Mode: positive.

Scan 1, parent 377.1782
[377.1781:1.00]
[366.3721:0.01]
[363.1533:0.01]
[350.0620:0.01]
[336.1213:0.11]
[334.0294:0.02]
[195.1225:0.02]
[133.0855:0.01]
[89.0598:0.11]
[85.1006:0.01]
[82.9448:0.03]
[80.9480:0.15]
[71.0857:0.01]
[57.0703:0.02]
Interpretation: The ion is C15H30NaO9+. This ion alone may not settle the call. Retention time: 5.0 min.

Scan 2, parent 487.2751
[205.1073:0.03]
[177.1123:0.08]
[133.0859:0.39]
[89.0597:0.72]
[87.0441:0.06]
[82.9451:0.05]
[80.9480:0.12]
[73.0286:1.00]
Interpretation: Ion formula probably C21H43O12+. Estimated probability 0.54. Retention time: 5.1 min.
Ranked candidates for C21H42O12 [M+H]+: 14% O=COCCOCCOCCOCCOCCOCCOCCOCCOCCOCCO (in silico); 86% none of these
Peak assignments: m/z 73.0286 C3H5O2+; m/z 87.0441 C4H7O2+; m/z 89.0597 C4H9O2+; m/z 177.1123 C8H17O4+

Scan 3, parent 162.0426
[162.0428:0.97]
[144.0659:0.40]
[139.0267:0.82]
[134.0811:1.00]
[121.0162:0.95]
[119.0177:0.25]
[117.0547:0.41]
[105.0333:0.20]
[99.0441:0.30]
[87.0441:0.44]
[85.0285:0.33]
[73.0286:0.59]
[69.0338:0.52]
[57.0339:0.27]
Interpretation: Fragments with one fitting formula: 87.0441 C4H7O2+, 85.0285 C4H5O2+, 69.0338 C4H5O+, 57.0339 C3H5O+. Retention time: 5.1 min.

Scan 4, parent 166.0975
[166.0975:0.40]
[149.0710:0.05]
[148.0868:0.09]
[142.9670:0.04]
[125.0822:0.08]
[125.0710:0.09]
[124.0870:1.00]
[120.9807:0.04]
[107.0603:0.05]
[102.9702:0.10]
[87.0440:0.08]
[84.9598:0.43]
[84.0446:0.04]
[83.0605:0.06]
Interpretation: Ion formula probably C8H12N3O+. Estimated probability 0.68. Retention time: 5.1 min.
Ranked candidates for C8H11N3O [M+H]+: 4% N-(4,6-dimethylpyrimidin-2-yl)acetamide, CC(=O)Nc1nc(C)cc(C)n1; 3% 1-(4,6-dimethyl-1,3,5-triazin-2-yl)propan-2-one, CC(=O)Cc1nc(C)nc(C)n1; 3% N-(2,6-dimethylpyrimidin-4-yl)acetamide, CC(=O)Nc1cc(C)nc(C)n1 (in silico); 90% none of these
Peak assignments: m/z 83.0605 C4H7N2+ loss of C4H5NO; m/z 107.0603 C6H7N2+ loss of C2H5NO; m/z 124.0870 C6H10N3+ loss of C2H2O; m/z 125.0710 C6H9N2O+ loss of C2H3N; m/z 148.0868 C8H10N3+ loss of H2O; m/z 149.0710 C8H9N2O+ loss of NH3; m/z 166.0975 C8H12N3O+ (precursor)

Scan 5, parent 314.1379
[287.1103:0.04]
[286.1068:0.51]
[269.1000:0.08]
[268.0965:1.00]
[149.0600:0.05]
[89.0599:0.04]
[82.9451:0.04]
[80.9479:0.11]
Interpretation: Tentatively Coumarin 314, CCOC(=O)c1cc2cc3c4c(c2oc1=O)CCCN4CCC3 (C18H19NO4, [M+H]+). Likely class: Coumarins and derivatives. Estimated probability 0.54. Retention time: 5.1 min.
Ranked candidates for C18H19NO4 [M+H]+: 54% Coumarin 314, CCOC(=O)c1cc2cc3c4c(c2oc1=O)CCCN4CCC3; 46% none of these
Peak assignments: m/z 149.0600 C9H9O2+ loss of C9H11NO2; m/z 268.0965 C16H14NO3+ loss of C2H6O; m/z 286.1068 C16H16NO4+ loss of C2H4

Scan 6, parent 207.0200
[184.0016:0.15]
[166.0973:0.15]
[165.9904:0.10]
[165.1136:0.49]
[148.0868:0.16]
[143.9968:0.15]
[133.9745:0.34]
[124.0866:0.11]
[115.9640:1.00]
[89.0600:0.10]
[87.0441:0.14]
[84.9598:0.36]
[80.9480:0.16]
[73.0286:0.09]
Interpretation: Likely inorganic or metal-containing ion. A better scan would help confirm this. Estimated probability 0.78. Retention time: 5.1 min.

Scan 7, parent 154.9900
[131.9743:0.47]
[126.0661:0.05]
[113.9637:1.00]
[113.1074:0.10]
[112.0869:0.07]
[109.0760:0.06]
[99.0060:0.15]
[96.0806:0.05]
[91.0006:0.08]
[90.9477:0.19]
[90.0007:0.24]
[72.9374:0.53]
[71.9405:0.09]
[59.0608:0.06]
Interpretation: Likely iron adduct ion: FeC4H7N2O+. Estimated probability 0.93. Retention time: 5.1 min.

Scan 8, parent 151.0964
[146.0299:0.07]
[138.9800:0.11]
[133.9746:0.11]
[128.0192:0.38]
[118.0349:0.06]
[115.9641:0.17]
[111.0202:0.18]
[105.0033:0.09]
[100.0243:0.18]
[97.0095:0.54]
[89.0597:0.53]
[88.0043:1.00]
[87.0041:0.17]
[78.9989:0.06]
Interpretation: The ion is C6H15O4+. Some main peaks are unassigned, so the spectrum may be mixed. Retention time: 5.1 min.

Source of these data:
MS platform: Q Exactive
Preparation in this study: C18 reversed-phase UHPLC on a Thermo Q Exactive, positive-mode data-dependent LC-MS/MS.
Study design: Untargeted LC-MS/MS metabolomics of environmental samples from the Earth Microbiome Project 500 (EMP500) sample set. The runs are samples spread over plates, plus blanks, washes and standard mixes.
Sample metadata: run type: standard; method: C18 reversed-phase UHPLC, Q Exactive, positive mode; material: standard mix
Dataset: EMP 500 Metabolomics
Accession: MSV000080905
